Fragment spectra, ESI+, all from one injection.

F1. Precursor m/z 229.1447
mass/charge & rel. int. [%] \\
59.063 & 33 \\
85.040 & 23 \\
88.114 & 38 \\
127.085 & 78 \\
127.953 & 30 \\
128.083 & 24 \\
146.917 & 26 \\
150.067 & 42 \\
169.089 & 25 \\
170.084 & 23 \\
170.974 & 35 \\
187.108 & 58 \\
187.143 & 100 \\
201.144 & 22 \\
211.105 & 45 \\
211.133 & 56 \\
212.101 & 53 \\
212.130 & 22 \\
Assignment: Unassigned. RT = 1085 s

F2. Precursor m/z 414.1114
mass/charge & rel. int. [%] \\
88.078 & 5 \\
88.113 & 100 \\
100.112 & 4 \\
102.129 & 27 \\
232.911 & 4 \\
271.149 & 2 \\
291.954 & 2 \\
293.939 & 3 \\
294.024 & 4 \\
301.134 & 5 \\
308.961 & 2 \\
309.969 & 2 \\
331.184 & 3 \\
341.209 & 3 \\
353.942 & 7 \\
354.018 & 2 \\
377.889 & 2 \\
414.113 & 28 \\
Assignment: Low-mass fragments fit 102.129 C6H16N+, 88.113 C5H14N+. RT = 1114 s

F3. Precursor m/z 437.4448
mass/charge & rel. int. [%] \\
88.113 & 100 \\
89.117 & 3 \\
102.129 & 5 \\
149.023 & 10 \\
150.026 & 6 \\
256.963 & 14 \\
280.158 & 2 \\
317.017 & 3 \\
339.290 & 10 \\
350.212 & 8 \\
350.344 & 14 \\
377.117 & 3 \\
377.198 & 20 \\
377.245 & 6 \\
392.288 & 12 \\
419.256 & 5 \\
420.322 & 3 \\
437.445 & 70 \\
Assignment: Low-mass fragments fit 88.113 C5H14N+. Candidate ion formulas, none certain: C28H57N2O+ (score 0.17, explains 28%). RT = 1026 s

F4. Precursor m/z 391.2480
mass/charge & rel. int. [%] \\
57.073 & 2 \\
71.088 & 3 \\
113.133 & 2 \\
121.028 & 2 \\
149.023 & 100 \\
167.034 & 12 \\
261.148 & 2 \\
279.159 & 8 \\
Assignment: Candidate ion formulas, none certain: C23H35O5+ (score 0.37, explains 87%). RT = 1042 s

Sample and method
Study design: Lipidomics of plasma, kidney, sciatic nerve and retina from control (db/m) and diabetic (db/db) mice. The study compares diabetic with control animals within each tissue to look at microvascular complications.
Run type: pooled QC
Study: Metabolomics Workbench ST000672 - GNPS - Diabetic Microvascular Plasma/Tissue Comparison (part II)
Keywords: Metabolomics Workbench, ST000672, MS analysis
